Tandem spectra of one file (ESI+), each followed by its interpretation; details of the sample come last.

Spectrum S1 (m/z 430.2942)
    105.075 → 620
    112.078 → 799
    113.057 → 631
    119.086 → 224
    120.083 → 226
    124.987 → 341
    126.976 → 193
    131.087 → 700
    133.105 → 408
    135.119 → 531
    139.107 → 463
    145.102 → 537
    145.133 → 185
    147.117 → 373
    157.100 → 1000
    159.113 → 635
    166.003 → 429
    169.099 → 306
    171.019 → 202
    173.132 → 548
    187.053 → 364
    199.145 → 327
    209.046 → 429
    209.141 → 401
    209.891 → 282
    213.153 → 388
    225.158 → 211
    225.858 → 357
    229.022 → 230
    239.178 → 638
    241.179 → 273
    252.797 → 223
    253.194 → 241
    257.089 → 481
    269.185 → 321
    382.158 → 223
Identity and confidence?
Tentative composition C26H40NO4+. Some main peaks are unassigned, so the spectrum may be mixed. It comes off at 20.0 min.

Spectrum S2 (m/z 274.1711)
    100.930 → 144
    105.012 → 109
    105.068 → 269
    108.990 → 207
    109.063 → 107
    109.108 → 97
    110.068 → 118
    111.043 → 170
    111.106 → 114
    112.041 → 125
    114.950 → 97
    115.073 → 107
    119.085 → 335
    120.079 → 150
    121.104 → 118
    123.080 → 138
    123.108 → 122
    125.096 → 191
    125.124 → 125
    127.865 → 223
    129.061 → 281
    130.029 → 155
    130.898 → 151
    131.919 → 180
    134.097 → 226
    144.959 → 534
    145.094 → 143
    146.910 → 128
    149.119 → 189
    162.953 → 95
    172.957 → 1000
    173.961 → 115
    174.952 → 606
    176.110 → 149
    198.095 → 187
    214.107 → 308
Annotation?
No annotation. It comes off at 20.1 min.

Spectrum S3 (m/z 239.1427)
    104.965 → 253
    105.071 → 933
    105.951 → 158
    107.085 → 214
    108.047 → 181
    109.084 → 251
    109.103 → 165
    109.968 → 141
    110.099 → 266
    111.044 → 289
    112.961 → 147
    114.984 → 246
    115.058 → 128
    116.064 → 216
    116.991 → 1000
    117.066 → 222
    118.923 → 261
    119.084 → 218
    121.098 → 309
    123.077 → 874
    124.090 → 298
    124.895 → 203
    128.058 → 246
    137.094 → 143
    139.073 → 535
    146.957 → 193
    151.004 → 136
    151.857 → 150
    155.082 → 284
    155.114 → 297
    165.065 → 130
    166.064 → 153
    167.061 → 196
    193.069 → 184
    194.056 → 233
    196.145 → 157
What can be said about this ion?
Precursor loses C5H7NO3 to 110.099. Fragments with one fitting formula: 107.085 C8H11+. It comes off at 20.1 min.

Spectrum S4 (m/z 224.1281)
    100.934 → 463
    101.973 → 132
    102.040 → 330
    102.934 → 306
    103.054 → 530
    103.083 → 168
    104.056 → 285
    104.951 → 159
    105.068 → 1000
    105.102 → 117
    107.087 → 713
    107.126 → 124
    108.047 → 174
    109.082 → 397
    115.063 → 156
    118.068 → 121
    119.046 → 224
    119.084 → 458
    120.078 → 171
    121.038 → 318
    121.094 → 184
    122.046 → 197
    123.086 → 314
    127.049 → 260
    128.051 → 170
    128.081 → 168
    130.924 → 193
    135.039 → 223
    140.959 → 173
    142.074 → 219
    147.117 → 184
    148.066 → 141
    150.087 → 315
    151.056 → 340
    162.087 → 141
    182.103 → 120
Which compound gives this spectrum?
Tentative composition C12H18NO3+. Some main peaks are unassigned, so the spectrum may be mixed. It comes off at 20.1 min.

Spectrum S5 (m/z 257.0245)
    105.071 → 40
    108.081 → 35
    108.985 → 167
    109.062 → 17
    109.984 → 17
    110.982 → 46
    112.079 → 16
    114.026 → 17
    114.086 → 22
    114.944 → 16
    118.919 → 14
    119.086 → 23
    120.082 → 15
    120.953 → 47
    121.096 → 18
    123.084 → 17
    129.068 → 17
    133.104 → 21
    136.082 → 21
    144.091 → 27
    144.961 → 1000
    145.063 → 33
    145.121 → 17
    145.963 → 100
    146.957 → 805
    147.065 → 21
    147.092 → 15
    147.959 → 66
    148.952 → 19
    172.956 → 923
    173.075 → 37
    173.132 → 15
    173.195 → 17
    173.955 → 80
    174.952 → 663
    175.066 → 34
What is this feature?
Reads as inorganic or metal-containing ion. It comes off at 20.1 min.

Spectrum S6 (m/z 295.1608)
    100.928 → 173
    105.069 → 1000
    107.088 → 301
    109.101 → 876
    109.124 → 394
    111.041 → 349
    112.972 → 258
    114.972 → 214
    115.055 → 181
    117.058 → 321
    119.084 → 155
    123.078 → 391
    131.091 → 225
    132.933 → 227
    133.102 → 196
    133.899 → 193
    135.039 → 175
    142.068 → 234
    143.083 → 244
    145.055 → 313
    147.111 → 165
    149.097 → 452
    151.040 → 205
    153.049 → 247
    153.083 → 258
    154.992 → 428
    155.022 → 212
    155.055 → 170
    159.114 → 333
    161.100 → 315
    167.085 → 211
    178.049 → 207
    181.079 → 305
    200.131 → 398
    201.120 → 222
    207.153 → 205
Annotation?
Fragments with one fitting formula: 109.101 C8H13+. It comes off at 20.2 min.

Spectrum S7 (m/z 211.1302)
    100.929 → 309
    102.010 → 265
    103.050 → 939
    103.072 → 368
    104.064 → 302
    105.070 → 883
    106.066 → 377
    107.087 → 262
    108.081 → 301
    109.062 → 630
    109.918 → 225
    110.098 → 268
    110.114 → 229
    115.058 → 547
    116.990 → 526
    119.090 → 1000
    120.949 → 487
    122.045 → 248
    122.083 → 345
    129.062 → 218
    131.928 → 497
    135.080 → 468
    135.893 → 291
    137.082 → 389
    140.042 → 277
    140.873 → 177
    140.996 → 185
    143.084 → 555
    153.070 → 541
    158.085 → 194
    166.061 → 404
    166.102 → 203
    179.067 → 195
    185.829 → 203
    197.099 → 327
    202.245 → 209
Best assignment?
Not annotated. It comes off at 20.4 min.

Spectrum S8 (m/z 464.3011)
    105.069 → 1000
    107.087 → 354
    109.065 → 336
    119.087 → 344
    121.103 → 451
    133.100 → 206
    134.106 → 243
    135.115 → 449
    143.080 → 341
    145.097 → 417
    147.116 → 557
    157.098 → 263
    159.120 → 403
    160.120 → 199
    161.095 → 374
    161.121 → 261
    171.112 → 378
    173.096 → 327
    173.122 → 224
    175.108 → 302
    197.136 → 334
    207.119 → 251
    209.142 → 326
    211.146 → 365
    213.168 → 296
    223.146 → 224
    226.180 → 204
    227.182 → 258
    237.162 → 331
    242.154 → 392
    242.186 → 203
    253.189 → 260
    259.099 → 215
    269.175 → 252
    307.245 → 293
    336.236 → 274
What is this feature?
Ion formula C26H42NO6+; adduct and structure open. Some main peaks are unassigned, so the spectrum may be mixed. It comes off at 20.4 min.

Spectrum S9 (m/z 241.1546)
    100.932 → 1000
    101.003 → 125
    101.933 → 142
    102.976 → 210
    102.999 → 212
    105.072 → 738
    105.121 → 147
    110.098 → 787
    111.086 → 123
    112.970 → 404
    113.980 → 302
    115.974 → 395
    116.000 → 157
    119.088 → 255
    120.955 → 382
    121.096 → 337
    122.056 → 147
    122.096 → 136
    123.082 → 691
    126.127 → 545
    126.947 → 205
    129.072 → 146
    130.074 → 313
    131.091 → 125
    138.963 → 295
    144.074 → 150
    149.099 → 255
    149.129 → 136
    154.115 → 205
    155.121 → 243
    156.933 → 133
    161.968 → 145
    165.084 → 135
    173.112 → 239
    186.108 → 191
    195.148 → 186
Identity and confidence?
Tentative composition C12H21N2O3+. Some main peaks are unassigned, so the spectrum may be mixed. It comes off at 20.4 min.

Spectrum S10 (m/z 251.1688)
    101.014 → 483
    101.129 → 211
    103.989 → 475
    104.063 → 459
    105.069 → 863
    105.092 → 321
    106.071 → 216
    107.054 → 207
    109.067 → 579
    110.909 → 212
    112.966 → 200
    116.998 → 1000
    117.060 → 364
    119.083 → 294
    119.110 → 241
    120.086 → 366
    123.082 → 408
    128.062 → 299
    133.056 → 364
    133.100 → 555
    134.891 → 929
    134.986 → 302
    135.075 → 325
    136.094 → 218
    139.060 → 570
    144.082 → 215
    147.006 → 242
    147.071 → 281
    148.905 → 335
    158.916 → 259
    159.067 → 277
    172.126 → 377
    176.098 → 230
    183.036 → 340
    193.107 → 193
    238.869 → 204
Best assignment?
Fragments with one fitting formula: 105.092 C5H13O2+. It comes off at 20.4 min.

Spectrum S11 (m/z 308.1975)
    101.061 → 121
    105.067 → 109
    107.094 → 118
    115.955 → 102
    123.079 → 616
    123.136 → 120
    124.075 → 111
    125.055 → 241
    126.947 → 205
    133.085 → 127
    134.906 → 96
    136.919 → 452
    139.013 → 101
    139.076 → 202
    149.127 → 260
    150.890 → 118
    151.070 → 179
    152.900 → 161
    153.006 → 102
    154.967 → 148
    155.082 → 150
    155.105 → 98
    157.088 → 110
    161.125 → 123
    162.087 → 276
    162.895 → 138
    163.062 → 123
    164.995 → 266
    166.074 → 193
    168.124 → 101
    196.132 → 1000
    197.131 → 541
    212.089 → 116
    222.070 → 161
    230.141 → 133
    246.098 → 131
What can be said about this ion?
Fragments with one fitting formula: 139.013 C5H3N2O3+, 101.061 C5H9O2+. Ranked ion formulas (unconfirmed): C16H26N3O3+, score 0.11. It comes off at 20.5 min.

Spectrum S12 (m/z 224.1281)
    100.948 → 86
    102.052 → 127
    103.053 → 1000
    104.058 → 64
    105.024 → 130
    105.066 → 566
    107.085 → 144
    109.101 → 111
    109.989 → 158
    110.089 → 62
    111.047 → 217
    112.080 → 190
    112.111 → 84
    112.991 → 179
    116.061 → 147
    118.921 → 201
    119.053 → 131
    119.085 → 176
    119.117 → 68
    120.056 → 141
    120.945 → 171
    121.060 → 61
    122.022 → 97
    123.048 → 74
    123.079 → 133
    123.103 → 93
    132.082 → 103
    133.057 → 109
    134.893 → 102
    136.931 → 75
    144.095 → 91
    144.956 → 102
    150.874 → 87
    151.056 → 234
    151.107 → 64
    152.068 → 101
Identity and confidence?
Tentative composition C12H18NO3+. Some main peaks are unassigned, so the spectrum may be mixed. It comes off at 20.6 min.

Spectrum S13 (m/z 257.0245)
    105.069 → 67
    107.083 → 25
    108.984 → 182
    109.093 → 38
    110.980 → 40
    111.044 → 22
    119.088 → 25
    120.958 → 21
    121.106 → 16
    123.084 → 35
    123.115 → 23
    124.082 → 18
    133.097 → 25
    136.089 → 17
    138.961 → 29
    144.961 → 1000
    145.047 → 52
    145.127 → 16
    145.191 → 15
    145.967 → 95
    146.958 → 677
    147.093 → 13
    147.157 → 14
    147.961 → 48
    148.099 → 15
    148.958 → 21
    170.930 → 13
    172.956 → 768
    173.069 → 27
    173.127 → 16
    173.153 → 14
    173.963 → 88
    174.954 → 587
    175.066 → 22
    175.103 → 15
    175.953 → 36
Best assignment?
Reads as inorganic or metal-containing ion. It comes off at 20.6 min.

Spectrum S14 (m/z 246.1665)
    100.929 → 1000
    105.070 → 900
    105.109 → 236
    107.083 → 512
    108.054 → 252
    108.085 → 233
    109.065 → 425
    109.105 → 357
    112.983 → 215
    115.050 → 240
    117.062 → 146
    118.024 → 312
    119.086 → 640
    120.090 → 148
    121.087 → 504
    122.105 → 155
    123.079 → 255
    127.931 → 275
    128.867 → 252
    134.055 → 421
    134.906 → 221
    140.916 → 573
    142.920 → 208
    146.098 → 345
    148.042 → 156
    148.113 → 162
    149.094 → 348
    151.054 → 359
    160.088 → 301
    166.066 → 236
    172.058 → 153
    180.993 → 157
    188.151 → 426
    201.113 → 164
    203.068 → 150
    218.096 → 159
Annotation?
Fragments with one fitting formula: 121.087 C5H13O3+. It comes off at 20.7 min.

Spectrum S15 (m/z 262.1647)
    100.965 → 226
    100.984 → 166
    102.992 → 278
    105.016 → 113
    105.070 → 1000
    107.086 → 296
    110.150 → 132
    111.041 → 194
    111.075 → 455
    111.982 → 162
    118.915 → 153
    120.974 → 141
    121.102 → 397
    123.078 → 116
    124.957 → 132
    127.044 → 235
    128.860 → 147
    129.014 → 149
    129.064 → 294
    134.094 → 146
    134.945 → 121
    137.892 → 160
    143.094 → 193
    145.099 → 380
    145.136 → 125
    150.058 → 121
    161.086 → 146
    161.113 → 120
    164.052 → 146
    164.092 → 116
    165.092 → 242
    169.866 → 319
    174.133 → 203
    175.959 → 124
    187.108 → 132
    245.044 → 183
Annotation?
Tentative composition C12H24NO5+. Some main peaks are unassigned, so the spectrum may be mixed. It comes off at 20.7 min.

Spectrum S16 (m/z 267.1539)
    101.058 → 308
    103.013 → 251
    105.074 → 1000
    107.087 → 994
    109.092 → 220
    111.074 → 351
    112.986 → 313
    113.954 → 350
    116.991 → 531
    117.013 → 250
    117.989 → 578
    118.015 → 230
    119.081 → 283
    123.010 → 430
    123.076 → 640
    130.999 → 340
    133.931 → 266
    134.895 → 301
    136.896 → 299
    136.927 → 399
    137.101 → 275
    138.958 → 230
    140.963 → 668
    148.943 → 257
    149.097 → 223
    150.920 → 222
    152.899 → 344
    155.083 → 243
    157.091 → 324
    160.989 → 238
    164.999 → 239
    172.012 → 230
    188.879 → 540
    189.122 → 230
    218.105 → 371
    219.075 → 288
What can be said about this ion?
Fragments with one fitting formula: 149.097 C10H13O+, 119.081 C4H11N2O2+. It comes off at 20.7 min.

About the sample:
Listed for the study as a whole: rat, mouse
Acquired on: 6530 QTOF/MS
Preparation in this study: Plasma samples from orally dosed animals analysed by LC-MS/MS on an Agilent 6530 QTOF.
Material: plasma
Time: 4 h
Title: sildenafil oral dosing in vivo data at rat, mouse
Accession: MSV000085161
